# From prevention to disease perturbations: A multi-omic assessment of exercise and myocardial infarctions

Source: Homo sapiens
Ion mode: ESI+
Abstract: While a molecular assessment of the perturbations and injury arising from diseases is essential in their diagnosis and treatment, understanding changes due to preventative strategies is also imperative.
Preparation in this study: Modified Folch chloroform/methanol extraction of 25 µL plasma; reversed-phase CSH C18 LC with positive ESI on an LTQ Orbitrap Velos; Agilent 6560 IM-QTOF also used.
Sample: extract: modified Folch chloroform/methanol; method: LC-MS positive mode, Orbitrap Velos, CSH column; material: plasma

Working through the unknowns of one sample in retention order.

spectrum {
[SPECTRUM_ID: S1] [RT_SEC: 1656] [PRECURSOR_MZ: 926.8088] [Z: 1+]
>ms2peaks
#1 95.085,41 (C7H11+)
#2 109.101,28 (C8H13+)
#3 121.101,24 (C9H13+)
#4 123.117,18 (C9H15+)
#5 135.117,22 (C10H15+)
#6 263.237,20 (C18H31O+)
#7 265.253,18 (C18H33O+)
#8 599.503,27 (C39H67O4+)
#9 601.519,58 (C39H69O4+)
#10 602.522,17
#11 627.534,74 (C41H71O4+)
#12 628.538,24
#13 629.550,100 (C41H73O4+)
#14 630.554,31
}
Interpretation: Tentative composition C59H108NO6+.

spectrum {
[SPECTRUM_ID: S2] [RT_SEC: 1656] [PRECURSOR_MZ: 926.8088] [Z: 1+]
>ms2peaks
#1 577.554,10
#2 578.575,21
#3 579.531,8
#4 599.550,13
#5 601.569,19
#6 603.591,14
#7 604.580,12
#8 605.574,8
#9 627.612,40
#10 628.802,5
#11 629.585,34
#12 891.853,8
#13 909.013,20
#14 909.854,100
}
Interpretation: Composition C59H106NO6+; not identified further. What was isolated is the M+2 isotope of that ion.

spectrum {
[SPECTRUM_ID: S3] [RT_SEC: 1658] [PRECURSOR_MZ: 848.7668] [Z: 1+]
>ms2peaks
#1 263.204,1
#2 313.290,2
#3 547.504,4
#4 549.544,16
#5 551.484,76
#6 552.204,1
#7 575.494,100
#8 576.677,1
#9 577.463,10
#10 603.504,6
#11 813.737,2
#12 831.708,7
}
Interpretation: Composition C53H102NO6+; not identified further.

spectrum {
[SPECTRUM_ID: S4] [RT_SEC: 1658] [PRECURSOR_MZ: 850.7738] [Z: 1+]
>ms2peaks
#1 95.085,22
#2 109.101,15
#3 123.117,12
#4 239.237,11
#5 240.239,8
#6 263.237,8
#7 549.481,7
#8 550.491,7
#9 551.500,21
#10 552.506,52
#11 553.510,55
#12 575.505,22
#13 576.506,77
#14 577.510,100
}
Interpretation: Composition C53H102NO6+; not identified further. What was isolated is the M+2 isotope of that ion.

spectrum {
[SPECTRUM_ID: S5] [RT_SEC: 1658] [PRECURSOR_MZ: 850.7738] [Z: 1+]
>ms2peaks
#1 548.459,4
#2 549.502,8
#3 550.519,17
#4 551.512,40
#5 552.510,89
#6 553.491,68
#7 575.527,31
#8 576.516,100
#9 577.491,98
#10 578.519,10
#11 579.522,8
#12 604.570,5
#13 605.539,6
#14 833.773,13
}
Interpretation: Tentative composition C53H102NO6+. What was isolated is the M+2 isotope of that ion.

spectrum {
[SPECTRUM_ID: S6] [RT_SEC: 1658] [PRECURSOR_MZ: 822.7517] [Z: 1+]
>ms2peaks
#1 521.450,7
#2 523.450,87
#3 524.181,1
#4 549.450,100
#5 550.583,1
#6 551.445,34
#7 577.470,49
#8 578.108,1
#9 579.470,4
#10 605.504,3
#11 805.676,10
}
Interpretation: Tentative composition C51H100NO6+. This scan alone may not settle the call. Some main peaks are unassigned, so the spectrum may be mixed.

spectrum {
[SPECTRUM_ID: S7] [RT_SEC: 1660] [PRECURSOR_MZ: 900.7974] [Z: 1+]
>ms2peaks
#1 339.392,1
#2 575.483,2
#3 577.506,6
#4 599.587,33
#5 601.542,84
#6 602.423,2
#7 603.499,69 (C38H67O5+)
#8 604.353,1
#9 605.517,7
#10 627.513,9
#11 865.751,11
#12 883.751,100
#13 884.543,3
}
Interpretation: Tentative composition C57H106NO6+. Estimated probability 0.70.

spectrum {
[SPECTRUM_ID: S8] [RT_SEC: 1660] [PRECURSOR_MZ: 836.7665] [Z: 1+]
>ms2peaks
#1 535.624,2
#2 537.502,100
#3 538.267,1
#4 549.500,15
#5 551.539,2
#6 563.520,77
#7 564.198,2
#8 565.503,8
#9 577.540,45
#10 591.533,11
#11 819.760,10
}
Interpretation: Composition C52H102NO6+; not identified further. This scan alone may not settle the call.

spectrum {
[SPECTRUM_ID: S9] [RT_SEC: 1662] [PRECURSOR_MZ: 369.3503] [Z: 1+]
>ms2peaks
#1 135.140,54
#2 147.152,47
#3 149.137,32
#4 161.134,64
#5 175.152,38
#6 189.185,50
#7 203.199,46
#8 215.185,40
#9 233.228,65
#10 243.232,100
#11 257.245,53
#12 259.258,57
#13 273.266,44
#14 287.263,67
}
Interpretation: Composition C27H45+; not identified further. This scan alone may not settle the call. Some main peaks are unassigned, so the spectrum may be mixed.

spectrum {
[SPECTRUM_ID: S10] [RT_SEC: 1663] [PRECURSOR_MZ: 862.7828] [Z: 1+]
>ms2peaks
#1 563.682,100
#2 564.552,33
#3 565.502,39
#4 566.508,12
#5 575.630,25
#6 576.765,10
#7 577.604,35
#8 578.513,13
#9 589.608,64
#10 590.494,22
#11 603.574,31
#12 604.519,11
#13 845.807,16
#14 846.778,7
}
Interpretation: Tentative composition C54H104NO6+. This scan alone may not settle the call.

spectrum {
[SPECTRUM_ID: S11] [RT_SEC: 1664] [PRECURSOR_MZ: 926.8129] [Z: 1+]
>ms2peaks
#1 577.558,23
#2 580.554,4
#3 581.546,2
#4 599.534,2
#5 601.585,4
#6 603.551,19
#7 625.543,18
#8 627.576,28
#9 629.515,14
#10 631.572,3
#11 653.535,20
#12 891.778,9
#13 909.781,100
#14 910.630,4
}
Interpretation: Tentative composition C59H108NO6+.

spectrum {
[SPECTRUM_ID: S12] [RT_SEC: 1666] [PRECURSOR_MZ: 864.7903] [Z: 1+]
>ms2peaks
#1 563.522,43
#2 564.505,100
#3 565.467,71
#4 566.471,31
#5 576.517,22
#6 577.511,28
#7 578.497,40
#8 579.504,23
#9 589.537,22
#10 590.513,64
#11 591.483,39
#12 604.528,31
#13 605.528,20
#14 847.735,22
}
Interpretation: Tentative composition C54H104NO6+. What was isolated is the M+2 isotope of that ion.

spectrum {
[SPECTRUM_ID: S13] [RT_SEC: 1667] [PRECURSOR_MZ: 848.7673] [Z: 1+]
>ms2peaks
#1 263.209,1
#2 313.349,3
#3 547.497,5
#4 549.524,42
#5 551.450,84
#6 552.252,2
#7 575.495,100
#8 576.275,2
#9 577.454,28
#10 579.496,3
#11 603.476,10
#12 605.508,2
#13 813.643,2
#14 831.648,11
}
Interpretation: Composition C53H102NO6+; not identified further.

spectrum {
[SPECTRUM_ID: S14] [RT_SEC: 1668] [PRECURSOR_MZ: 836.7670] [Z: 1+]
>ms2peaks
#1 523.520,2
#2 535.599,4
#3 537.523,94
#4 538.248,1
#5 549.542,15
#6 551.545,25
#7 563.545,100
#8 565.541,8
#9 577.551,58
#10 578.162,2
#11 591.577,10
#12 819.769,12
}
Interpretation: Composition C52H102NO6+; not identified further. This scan alone may not settle the call.

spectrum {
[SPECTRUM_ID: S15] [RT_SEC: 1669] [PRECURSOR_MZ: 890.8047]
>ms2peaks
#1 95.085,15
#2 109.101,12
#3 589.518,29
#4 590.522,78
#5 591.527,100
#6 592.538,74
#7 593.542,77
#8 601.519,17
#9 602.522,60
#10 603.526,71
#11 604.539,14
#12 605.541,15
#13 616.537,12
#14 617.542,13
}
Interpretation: Tentative composition C56H106NO6+. What was isolated is the M+2 isotope of that ion.

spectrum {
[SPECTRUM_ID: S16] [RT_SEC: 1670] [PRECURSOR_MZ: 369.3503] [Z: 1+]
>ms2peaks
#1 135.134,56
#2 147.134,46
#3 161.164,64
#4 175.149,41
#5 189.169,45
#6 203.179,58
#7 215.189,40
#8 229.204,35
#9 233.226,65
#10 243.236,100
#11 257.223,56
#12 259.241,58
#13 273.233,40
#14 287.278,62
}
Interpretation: Tentative composition C27H45+. This scan alone may not settle the call. Some main peaks are unassigned, so the spectrum may be mixed.

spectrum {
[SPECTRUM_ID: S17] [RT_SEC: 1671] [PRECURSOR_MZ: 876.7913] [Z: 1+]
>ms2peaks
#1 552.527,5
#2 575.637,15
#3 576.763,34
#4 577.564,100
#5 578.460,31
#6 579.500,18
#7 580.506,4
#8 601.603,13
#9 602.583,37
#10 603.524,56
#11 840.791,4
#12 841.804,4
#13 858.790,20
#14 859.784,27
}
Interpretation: Tentative composition C55H104NO6+. What was isolated is the M+2 isotope of that ion.

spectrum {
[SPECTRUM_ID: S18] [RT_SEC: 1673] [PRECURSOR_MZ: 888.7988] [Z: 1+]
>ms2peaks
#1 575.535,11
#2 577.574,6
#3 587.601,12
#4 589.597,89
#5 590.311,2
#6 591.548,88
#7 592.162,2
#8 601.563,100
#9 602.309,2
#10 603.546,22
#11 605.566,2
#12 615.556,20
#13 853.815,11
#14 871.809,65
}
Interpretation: Composition C56H106NO6+; not identified further. This scan alone may not settle the call.

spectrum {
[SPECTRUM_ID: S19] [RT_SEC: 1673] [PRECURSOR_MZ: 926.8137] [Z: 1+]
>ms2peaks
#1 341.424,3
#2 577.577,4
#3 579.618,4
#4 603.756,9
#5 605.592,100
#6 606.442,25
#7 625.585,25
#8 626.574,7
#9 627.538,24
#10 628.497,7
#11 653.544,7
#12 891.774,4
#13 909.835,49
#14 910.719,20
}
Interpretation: Composition C59H108NO6+; not identified further.

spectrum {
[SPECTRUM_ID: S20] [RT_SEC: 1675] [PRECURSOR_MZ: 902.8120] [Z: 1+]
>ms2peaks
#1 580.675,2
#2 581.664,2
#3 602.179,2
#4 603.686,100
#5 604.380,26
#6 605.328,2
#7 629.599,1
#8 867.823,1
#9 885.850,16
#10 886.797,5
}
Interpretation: Tentative composition C57H108NO6+. This scan alone may not settle the call.

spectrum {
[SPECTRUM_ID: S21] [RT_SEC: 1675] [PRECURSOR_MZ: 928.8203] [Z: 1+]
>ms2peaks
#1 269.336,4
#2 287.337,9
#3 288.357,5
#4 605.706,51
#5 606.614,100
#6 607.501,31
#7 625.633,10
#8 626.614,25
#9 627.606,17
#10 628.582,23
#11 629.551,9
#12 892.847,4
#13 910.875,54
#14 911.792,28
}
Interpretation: Tentative composition C59H108NO6+. What was isolated is the M+2 isotope of that ion.

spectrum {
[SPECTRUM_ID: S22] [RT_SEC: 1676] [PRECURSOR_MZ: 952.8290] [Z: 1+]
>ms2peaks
#1 313.222,5
#2 341.308,3
#3 577.497,5 (C40H65O2+)
#4 603.535,7 (C39H71O4+)
#5 605.531,38 (C42H69O2+)
#6 625.513,4
#7 627.526,3
#8 631.559,27
#9 651.529,40
#10 653.545,36
#11 655.574,4
#12 679.588,4
#13 917.832,6
#14 935.805,100 (C61H107O6+ loss of NH3)
}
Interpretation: Tentative composition C61H110NO6+.

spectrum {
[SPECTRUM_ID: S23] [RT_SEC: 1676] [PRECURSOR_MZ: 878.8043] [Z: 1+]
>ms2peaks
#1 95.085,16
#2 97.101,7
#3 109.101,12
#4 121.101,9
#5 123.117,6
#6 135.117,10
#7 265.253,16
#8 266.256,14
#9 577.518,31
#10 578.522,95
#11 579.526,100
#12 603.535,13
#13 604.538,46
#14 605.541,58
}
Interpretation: Composition C55H106NO6+; not identified further. What was isolated is the M+2 isotope of that ion.

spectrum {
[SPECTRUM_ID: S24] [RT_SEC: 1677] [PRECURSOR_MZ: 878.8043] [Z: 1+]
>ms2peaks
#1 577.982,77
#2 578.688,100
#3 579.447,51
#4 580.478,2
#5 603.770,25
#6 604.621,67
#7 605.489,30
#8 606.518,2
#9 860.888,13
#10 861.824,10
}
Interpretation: Tentative composition C55H106NO6+. What was isolated is the M+2 isotope of that ion.

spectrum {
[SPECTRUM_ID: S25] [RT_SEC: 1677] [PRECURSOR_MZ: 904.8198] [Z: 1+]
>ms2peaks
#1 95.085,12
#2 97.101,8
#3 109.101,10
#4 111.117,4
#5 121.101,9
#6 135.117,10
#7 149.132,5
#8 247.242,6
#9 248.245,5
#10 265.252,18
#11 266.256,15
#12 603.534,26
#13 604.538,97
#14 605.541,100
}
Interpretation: Tentative composition C57H108NO6+. What was isolated is the M+2 isotope of that ion.

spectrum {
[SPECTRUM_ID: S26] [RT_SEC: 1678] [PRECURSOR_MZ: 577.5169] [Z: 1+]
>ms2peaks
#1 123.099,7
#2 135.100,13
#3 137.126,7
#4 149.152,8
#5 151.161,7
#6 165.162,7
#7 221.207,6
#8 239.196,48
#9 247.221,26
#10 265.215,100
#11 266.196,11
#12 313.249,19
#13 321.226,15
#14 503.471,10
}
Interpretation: Tentative composition C37H69O4+. This scan alone may not settle the call.

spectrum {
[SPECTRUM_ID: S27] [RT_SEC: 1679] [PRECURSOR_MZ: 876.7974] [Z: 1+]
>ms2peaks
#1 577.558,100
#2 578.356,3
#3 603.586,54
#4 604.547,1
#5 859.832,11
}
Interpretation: Composition C55H106NO6+; not identified further. This scan alone may not settle the call.

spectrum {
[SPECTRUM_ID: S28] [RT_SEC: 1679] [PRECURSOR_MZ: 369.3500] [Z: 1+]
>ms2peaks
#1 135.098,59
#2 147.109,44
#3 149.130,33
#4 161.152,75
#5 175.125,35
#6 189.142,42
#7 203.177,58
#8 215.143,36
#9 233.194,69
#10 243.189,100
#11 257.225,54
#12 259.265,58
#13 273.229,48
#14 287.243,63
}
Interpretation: Tentative composition C27H45+. This scan alone may not settle the call. Some main peaks are unassigned, so the spectrum may be mixed.

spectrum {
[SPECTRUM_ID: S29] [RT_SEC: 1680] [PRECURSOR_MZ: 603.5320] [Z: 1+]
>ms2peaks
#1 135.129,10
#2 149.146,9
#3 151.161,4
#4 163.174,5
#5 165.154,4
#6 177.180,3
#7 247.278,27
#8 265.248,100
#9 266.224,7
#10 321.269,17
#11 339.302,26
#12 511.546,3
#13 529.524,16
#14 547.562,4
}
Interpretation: Composition C39H71O4+; not identified further. This scan alone may not settle the call. Some main peaks are unassigned, so the spectrum may be mixed.
